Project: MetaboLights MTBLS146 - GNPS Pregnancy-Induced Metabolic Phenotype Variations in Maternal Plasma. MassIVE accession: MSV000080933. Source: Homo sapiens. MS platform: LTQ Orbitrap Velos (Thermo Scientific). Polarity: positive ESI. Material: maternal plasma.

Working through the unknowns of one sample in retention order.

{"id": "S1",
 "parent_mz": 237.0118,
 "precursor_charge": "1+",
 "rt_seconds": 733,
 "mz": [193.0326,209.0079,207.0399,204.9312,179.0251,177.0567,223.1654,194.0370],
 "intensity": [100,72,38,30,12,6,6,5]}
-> Likely inorganic or metal-containing ion. This scan alone may not settle the call. Estimated probability 0.77.

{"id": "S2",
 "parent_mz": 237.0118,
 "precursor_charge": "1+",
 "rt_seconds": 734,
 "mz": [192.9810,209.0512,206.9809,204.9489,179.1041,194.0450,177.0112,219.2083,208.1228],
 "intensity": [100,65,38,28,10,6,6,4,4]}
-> Likely inorganic or metal-containing ion. This scan alone may not settle the call. Estimated probability 0.77.

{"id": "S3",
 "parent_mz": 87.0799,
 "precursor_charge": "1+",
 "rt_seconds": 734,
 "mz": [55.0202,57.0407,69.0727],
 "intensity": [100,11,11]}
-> Best ion formula, uncertain: C5H11O+. This scan alone may not settle the call. Some main peaks are unassigned, so the spectrum may be mixed.
